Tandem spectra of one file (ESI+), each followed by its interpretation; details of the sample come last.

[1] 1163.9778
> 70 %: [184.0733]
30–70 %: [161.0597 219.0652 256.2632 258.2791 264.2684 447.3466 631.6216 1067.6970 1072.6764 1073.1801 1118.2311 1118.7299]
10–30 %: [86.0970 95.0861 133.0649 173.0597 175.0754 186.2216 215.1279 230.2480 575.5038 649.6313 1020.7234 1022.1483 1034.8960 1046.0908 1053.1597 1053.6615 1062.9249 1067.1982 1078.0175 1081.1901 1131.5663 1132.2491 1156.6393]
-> Small ions: 95.0861 C7H11+, 86.0970 C5H12N+. Energy setting: 25.

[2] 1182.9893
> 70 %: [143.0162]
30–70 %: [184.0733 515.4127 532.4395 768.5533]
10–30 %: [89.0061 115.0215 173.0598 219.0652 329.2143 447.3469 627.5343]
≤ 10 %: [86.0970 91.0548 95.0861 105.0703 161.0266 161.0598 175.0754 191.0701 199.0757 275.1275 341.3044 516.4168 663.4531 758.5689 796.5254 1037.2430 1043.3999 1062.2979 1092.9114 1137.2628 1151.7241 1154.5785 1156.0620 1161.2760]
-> Small ions: 105.0703 C8H9+, 95.0861 C7H11+, 91.0548 C7H7+, 86.0970 C5H12N+. Energy setting: 25.

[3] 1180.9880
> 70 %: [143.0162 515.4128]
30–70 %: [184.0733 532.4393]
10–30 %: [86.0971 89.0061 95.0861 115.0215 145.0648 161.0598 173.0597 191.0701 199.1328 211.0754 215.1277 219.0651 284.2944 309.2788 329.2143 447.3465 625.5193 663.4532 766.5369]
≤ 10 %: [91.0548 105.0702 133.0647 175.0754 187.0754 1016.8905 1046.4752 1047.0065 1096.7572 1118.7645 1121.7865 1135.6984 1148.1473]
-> Small ions: 105.0702 C8H9+, 95.0861 C7H11+, 91.0548 C7H7+, 86.0971 C5H12N+. Energy setting: 25.

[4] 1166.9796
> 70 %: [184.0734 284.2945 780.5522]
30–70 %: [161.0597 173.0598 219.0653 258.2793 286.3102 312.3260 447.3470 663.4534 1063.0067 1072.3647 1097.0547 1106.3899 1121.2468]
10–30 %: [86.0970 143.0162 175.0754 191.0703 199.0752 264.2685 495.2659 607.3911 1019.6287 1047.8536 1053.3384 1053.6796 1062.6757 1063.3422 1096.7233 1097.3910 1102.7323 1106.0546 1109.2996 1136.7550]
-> Small ions: 86.0970 C5H12N+. Energy setting: 25.

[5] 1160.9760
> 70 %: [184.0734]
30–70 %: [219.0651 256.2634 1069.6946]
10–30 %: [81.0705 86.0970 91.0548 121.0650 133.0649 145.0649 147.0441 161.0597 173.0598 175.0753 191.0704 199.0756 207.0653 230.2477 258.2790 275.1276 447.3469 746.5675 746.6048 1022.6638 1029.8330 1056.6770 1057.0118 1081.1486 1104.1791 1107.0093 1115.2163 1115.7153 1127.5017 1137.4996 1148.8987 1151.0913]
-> Small ions: 91.0548 C7H7+, 86.0970 C5H12N+, 81.0705 C6H9+. Energy setting: 25.

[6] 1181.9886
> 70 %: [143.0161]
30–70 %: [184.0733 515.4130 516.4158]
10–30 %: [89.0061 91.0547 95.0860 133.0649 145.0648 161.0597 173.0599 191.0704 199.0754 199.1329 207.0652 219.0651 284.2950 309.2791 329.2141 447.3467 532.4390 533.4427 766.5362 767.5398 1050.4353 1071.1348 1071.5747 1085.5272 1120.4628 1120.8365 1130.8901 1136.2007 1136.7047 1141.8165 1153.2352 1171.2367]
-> Small ions: 95.0860 C7H11+, 91.0547 C7H7+. Possible markers: 91.0547 (benzyl or tropylium). Energy setting: 25.

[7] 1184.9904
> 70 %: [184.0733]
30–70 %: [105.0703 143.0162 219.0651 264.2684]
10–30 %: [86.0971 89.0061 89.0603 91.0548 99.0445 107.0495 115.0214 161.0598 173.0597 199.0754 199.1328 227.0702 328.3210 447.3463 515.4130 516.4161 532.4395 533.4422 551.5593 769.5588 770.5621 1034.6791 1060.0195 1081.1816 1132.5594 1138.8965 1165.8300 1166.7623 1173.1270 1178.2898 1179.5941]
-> Small ions: 107.0495 C7H7O+, 105.0703 C8H9+, 99.0445 C5H7O2+, 91.0548 C7H7+, 89.0603 C4H9O2+, 86.0971 C5H12N+. Possible markers: 91.0548 (benzyl or tropylium), 89.0603 (polyethylene glycol unit). Energy setting: 25.

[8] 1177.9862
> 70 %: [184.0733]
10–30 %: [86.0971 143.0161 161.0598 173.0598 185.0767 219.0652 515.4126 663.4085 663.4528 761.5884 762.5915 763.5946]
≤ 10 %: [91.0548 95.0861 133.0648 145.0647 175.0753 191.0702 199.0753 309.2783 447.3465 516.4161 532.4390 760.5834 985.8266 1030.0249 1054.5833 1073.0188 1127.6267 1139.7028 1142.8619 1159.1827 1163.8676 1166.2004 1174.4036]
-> Small ions: 95.0861 C7H11+, 91.0548 C7H7+, 86.0971 C5H12N+. Energy setting: 25.

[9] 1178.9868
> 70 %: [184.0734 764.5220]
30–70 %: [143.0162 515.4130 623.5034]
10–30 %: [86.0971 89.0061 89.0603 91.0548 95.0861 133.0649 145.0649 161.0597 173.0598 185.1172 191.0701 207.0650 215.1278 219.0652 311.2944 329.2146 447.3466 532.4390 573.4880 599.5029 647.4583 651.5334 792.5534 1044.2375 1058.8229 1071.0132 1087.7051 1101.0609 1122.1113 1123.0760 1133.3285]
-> Small ions: 95.0861 C7H11+, 91.0548 C7H7+, 89.0603 C4H9O2+, 86.0971 C5H12N+. Possible markers: 91.0548 (benzyl or tropylium), 89.0603 (polyethylene glycol unit). Energy setting: 25.

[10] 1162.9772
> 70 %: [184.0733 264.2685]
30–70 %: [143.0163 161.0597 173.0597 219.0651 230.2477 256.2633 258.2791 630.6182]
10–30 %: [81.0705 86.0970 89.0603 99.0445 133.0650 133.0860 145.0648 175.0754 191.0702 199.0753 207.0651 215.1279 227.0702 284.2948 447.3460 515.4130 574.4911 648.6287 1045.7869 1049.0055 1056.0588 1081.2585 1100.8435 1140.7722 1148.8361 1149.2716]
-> Small ions: 99.0445 C5H7O2+, 89.0603 C4H9O2+, 86.0970 C5H12N+, 81.0705 C6H9+. Possible markers: 89.0603 (polyethylene glycol unit). Energy setting: 25.

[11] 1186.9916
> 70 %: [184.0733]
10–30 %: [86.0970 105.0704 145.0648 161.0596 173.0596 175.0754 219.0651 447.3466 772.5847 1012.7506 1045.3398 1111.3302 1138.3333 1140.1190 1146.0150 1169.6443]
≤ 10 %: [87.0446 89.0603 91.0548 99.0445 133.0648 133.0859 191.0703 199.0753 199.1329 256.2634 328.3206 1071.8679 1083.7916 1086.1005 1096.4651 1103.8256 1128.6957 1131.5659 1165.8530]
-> Small ions: 105.0704 C8H9+, 99.0445 C5H7O2+, 91.0548 C7H7+, 89.0603 C4H9O2+, 87.0446 C4H7O2+, 86.0970 C5H12N+. Energy setting: 25.

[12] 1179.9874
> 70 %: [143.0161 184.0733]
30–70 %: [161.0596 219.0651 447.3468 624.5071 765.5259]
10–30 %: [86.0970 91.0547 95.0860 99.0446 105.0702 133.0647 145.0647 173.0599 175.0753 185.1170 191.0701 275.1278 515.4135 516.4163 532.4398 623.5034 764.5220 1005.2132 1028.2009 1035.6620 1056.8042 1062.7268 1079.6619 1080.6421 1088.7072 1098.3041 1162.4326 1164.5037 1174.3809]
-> Small ions: 105.0702 C8H9+, 99.0446 C5H7O2+, 95.0860 C7H11+, 91.0547 C7H7+, 86.0970 C5H12N+. Possible markers: 91.0547 (benzyl or tropylium). Energy setting: 25.

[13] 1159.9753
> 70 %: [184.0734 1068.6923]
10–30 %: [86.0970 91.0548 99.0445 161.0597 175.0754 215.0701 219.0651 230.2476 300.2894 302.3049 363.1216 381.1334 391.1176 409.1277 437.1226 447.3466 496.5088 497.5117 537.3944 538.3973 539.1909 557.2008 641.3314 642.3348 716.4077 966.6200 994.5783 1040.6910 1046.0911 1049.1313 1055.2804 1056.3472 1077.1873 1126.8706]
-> Small ions: 99.0445 C5H7O2+, 91.0548 C7H7+, 86.0970 C5H12N+. Energy setting: 25.

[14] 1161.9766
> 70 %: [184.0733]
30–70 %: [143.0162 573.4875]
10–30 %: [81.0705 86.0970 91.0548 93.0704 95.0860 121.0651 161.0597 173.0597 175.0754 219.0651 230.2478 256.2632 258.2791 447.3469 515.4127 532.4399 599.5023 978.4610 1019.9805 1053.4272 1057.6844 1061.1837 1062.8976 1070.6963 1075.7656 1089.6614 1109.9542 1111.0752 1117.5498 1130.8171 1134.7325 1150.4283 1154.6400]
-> Small ions: 95.0860 C7H11+, 93.0704 C7H9+, 91.0548 C7H7+, 86.0970 C5H12N+, 81.0705 C6H9+. Energy setting: 25.

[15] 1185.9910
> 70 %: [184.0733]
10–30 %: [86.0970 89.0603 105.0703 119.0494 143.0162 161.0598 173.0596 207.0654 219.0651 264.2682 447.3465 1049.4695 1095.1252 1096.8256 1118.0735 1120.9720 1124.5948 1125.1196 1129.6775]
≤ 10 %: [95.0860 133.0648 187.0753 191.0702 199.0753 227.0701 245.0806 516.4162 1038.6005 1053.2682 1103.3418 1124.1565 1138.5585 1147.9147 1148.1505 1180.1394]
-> Small ions: 105.0703 C8H9+, 95.0860 C7H11+, 89.0603 C4H9O2+, 86.0970 C5H12N+. Energy setting: 25.

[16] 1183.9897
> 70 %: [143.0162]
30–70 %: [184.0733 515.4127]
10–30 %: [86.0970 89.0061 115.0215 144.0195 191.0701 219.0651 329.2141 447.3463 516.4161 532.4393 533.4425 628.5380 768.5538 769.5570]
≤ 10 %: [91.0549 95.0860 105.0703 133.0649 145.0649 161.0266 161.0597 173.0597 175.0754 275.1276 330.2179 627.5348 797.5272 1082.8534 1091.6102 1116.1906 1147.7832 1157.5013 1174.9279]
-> Small ions: 105.0703 C8H9+, 95.0860 C7H11+, 91.0549 C7H7+, 86.0970 C5H12N+. Energy setting: 25.

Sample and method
Sample origin: Mus musculus
MS platform: Thermo Q Exactive Plus Orbitrap
Study design: Mice were orally gavaged weekly for 12 weeks with 50 nm nanoplastic or 500 nm microplastic polystyrene particles, or PBS as control. Liver lipidomics was used to assess changes in hepatic lipid metabolism after particle ingestion.
Dose: 100 mg/kg body weight weekly
Treatment: 500 nm polystyrene microplastic
Material: liver
Time: 12 weeks
Sample: condition: 500 nm
Data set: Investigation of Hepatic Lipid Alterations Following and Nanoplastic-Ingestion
